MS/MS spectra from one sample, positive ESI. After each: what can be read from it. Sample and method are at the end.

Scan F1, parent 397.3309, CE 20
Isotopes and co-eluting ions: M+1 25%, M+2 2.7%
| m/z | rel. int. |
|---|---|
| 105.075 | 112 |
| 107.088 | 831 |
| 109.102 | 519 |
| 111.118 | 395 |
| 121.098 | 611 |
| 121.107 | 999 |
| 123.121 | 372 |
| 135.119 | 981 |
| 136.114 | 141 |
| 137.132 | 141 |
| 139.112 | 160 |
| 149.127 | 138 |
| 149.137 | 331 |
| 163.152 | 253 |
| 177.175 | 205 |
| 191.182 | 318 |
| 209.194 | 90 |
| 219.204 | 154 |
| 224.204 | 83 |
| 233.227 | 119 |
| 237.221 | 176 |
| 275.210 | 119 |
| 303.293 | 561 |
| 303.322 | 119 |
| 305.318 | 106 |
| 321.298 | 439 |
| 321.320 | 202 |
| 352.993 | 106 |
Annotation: Ion formula probably C24H45O4+. Some main peaks are unassigned, so the spectrum may be mixed. Retention time: 182 s.

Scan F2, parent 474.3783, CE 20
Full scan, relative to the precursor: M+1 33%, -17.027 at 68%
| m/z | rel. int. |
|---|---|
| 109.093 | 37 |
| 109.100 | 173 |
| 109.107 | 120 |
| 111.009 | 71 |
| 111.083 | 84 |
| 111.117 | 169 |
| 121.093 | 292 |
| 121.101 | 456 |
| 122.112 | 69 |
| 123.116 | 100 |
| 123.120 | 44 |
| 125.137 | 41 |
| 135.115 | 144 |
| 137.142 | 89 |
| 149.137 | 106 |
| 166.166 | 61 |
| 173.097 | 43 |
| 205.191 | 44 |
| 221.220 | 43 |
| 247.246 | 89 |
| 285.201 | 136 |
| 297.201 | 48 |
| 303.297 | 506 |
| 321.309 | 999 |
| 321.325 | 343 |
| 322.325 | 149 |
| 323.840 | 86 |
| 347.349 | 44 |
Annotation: Ion formula probably C26H52NO6+. Retention time: 182 s.

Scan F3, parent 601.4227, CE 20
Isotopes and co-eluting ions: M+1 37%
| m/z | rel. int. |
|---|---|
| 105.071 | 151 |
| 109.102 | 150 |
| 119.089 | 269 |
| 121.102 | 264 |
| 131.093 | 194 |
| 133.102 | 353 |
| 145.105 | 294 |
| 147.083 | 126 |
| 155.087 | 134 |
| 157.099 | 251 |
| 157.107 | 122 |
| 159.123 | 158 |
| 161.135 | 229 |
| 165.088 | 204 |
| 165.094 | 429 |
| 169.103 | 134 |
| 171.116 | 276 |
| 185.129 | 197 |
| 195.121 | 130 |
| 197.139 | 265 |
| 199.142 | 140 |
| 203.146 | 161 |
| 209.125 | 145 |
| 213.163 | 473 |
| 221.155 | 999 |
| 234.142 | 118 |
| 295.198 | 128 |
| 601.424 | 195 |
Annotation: The ion is C40H57O4+. A better scan would help confirm this. Some main peaks are unassigned, so the spectrum may be mixed. Retention time: 182 s.

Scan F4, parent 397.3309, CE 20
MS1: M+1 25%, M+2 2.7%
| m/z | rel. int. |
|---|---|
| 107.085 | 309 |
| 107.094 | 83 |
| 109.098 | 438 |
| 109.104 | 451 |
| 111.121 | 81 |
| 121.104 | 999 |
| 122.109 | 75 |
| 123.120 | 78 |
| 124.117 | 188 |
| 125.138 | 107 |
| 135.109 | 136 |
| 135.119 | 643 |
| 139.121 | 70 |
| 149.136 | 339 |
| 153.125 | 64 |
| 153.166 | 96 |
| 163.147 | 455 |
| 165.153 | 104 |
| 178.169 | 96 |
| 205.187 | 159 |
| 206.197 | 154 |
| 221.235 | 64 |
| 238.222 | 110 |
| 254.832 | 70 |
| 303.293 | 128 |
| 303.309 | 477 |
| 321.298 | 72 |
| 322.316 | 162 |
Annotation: Ion formula probably C24H45O4+. A better scan would help confirm this. Some main peaks are unassigned, so the spectrum may be mixed. Retention time: 182 s.

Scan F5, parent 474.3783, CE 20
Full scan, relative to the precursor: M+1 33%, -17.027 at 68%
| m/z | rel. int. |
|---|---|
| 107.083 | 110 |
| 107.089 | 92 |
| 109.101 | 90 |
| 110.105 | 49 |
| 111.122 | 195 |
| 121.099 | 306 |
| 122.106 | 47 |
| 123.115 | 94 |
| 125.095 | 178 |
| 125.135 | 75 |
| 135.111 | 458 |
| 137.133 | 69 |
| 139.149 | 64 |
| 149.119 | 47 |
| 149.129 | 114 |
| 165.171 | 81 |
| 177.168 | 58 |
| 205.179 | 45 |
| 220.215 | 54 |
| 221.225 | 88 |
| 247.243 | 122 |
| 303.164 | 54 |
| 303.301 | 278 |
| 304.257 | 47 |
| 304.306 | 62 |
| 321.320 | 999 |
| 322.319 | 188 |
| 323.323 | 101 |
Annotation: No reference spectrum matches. Formula: undetermined. Small ions: 139.149 C10H19+, 137.133 C10H17+. Retention time: 182 s.

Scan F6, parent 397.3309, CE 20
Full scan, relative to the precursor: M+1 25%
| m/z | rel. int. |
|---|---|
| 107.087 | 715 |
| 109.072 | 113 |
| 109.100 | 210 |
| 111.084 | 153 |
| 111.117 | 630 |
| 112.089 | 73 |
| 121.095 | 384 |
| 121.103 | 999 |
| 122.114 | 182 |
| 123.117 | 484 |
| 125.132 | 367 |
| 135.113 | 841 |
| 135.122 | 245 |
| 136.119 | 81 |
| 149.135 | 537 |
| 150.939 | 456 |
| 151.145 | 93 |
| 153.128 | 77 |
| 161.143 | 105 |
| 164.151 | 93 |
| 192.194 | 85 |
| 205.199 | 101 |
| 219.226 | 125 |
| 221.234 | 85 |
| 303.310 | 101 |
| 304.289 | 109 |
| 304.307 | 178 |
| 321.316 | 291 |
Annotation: Ion formula probably C24H45O4+. Some main peaks are unassigned, so the spectrum may be mixed. Retention time: 183 s.

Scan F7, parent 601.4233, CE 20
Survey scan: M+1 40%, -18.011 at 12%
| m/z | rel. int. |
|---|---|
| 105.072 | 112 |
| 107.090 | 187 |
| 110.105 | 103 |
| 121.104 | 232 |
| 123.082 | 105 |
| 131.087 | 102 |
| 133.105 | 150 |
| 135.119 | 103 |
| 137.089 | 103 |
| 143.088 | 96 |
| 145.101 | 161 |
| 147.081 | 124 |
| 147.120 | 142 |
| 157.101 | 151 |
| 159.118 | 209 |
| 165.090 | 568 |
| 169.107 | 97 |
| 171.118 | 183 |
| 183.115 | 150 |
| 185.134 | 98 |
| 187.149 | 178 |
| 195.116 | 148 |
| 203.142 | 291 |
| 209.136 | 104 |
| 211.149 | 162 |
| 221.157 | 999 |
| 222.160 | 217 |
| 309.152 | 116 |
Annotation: The ion is C40H57O4+. Retention time: 183 s.

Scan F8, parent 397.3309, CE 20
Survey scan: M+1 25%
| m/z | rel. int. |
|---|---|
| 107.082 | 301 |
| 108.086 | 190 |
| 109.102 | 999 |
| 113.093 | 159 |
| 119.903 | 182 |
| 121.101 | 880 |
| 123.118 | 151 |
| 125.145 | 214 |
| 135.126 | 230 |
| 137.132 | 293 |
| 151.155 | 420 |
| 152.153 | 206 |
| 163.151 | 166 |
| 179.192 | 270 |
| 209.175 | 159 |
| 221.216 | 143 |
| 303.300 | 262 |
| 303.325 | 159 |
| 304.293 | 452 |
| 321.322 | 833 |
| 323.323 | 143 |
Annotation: Ion formula probably C24H45O4+. A better scan would help confirm this. Some main peaks are unassigned, so the spectrum may be mixed. Retention time: 183 s.

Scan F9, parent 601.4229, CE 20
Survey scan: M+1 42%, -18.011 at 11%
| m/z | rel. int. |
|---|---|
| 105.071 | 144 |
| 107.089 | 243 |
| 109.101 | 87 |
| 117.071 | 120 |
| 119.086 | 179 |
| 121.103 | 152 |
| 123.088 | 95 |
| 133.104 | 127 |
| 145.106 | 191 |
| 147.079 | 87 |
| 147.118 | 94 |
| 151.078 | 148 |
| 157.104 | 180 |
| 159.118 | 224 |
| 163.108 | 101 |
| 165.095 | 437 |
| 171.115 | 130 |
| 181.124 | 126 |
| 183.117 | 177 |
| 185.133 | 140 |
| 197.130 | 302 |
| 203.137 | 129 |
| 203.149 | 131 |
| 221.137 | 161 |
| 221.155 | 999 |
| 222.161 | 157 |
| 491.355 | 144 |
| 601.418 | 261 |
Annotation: Ion formula probably C40H57O4+. Estimated probability 0.79. Retention time: 183 s.
Assigned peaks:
  601.418 C40H57O4+ precursor
  491.355 C33H47O3+
  221.155 C14H21O2+
  197.130 C15H17+
  185.133 C14H17+
  183.117 C14H15+
  181.124 C11H17O2+
  159.118 C12H15+
  147.118 C11H15+
  147.079 C10H11O+
  121.103 C9H13+
  119.086 C9H11+
  117.071 C9H9+
  109.101 C8H13+
  105.071 C8H9+

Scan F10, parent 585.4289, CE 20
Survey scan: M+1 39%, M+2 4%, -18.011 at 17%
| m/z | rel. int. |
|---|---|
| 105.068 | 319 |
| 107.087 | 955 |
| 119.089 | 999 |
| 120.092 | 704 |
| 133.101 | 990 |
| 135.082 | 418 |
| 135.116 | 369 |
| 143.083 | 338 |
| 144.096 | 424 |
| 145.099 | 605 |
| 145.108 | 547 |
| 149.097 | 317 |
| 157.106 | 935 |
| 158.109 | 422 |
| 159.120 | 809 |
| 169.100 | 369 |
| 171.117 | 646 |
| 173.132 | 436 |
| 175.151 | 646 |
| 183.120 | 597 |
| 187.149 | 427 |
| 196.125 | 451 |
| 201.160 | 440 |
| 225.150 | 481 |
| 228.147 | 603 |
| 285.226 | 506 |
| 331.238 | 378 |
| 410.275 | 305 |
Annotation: Ion formula probably C40H57O3+. Some main peaks are unassigned, so the spectrum may be mixed. Retention time: 184 s.

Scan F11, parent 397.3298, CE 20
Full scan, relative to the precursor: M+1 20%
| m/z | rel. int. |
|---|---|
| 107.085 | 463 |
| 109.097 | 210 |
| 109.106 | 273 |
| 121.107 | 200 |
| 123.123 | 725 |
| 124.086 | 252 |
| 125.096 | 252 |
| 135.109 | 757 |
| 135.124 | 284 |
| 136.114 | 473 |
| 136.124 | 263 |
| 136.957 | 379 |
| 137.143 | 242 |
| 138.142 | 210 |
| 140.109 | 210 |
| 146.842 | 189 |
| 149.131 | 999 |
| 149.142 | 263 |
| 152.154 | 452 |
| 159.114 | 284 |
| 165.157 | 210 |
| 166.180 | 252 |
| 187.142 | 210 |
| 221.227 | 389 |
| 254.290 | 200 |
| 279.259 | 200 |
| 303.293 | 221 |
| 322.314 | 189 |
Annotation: Ion formula probably C24H45O4+. Some main peaks are unassigned, so the spectrum may be mixed. Retention time: 184 s.

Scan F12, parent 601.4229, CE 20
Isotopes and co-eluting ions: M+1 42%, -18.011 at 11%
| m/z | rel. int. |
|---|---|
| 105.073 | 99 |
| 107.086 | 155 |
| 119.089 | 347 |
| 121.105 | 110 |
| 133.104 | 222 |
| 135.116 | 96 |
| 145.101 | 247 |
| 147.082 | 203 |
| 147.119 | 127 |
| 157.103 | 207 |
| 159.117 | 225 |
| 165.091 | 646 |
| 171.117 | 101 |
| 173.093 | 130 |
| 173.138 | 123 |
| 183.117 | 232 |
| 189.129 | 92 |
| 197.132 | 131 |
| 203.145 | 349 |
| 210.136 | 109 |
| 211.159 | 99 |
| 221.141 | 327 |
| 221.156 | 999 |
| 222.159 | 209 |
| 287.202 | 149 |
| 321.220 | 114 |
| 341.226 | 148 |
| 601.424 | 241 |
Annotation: The ion is C40H57O4+. A better scan would help confirm this. Estimated probability 0.96. Retention time: 184 s.
Chance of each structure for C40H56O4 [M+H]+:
  capsorubin, CC(C=CC=C(C)C=CC(=O)C1(C)CC(O)CC1(C)C)=CC=CC=C(C)C=CC=C(C)C=CC(=O)C1(C)CC(O)CC1(C)C: 0.06
  Nostoxanthin, CC(C=CC=C(C)C=CC1=C(C)CC(O)C(O)C1(C)C)=CC=CC=C(C)C=CC=C(C)C=CC1=C(C)CC(O)C(O)C1(C)C: 0.03
  luteoxanthin, CC(C=CC=C(C)C=CC12OC1(C)CC(O)CC2(C)C)=CC=CC=C(C)C=CC=C(C)C1C=C2C(C)(C)CC(O)CC2(C)O1: 0.03
  something else: 0.88
Assigned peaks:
  601.424 C40H57O4+ precursor
  341.226 C26H29+
  321.220 C23H29O+
  287.202 C19H27O2+
  221.156 C14H21O2+
  203.145 C14H19O+
  197.132 C15H17+
  189.129 C13H17O+
  183.117 C14H15+
  171.117 C13H15+
  165.091 C10H13O2+
  159.117 C12H15+
  147.119 C11H15+
  145.101 C11H13+
  135.116 C10H15+
  107.086 C8H11+

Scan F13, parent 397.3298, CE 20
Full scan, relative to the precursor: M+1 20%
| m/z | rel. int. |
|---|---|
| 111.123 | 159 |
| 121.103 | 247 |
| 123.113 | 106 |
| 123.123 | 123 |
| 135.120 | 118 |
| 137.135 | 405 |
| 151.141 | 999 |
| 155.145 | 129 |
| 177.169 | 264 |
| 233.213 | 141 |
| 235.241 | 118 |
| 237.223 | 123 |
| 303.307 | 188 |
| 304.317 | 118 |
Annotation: Ion formula probably C24H45O4+. A better scan would help confirm this. Some main peaks are unassigned, so the spectrum may be mixed. Retention time: 184 s.

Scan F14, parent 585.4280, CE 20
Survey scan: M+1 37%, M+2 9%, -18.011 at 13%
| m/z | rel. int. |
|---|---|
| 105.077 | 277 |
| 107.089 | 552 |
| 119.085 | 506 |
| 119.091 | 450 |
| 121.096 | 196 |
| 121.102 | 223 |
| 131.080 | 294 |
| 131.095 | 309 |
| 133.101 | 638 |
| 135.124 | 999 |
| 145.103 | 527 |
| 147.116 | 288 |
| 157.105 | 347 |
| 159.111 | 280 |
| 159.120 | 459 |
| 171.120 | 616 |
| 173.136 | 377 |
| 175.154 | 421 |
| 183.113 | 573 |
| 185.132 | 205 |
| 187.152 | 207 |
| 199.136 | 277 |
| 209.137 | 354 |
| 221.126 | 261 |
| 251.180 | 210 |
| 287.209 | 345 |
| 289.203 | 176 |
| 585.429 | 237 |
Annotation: Ion formula probably C40H57O3+. Some main peaks are unassigned, so the spectrum may be mixed. Retention time: 185 s.

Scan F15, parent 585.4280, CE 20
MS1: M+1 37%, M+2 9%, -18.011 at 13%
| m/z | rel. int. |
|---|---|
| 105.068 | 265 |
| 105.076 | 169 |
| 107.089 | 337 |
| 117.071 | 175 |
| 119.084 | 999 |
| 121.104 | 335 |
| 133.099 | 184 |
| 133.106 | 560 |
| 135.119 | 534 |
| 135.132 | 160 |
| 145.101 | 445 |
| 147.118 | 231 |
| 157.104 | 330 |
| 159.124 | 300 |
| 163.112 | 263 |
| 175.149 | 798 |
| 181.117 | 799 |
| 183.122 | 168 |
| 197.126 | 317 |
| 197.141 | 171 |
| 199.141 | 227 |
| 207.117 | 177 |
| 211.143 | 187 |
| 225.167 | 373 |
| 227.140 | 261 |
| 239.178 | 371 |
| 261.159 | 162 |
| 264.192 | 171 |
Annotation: Ion formula probably C40H57O3+. Some main peaks are unassigned, so the spectrum may be mixed. Retention time: 185 s.

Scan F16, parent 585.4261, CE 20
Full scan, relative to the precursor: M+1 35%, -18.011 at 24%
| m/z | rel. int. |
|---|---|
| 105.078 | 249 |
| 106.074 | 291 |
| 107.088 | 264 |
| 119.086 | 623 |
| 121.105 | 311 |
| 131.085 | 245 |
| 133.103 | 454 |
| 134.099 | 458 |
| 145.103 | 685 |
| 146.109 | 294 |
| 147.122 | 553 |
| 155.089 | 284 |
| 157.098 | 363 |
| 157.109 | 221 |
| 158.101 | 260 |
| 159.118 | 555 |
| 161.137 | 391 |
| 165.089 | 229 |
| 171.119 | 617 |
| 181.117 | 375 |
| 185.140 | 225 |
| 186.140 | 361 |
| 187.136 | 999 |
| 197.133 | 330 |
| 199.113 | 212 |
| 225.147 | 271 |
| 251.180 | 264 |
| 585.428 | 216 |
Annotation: Ion formula probably C40H57O3+. Some main peaks are unassigned, so the spectrum may be mixed. Retention time: 186 s.

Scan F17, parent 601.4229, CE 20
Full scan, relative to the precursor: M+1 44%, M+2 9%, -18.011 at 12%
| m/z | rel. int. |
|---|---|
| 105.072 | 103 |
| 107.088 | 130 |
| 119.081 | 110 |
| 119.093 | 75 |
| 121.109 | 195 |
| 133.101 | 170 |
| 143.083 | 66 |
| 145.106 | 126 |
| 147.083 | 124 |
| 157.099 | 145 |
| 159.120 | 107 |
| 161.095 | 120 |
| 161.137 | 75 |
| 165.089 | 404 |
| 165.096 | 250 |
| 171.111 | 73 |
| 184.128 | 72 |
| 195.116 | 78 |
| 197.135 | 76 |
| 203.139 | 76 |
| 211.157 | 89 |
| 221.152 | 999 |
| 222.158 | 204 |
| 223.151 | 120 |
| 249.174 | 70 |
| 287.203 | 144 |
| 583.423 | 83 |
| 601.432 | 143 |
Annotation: The ion is C40H57O4+. A better scan would help confirm this. Retention time: 186 s.

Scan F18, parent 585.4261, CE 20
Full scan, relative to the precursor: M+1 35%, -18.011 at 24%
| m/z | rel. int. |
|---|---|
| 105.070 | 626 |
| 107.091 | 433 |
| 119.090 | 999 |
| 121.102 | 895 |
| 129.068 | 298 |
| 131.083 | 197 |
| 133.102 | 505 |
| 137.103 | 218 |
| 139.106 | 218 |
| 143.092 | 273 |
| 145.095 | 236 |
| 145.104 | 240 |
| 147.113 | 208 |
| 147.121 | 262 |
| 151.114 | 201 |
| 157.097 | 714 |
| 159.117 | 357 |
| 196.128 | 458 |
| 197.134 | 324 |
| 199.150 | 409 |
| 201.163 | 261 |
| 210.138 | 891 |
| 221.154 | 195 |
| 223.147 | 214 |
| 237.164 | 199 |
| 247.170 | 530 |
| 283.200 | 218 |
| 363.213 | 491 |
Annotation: Ion formula probably C40H57O3+. Some main peaks are unassigned, so the spectrum may be mixed. Retention time: 187 s.

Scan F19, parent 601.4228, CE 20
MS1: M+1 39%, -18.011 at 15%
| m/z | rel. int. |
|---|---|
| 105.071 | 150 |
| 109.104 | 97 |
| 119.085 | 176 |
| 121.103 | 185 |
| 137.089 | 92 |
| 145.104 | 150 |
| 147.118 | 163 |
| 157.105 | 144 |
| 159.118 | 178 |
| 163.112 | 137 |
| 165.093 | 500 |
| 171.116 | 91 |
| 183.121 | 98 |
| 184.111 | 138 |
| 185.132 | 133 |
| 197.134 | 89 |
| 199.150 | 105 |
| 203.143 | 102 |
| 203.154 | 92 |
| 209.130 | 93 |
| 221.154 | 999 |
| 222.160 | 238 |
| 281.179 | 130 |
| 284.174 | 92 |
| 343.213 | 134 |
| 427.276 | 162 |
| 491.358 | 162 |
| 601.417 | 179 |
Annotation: The ion is C40H57O4+. Class: Prenol lipids. A better scan would help confirm this. Estimated probability 0.96. Retention time: 187 s.
Assigned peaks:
  221.154 C14H21O2+
  209.130 C16H17+
  203.143 C14H19O+
  199.150 C15H19+
  197.134 C15H17+
  185.132 C14H17+
  171.116 C13H15+
  165.093 C10H13O2+
  163.112 C11H15O+
  159.118 C12H15+
  147.118 C11H15+
  119.085 C9H11+
  105.071 C8H9+

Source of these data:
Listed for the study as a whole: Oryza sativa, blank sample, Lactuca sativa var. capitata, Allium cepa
MS platform: Waters Xevo G2 Q-Tof
This injection: organism: Cichorium endivia; growth med: soil (promix and vermiculite); tissue: leaf, stem
Data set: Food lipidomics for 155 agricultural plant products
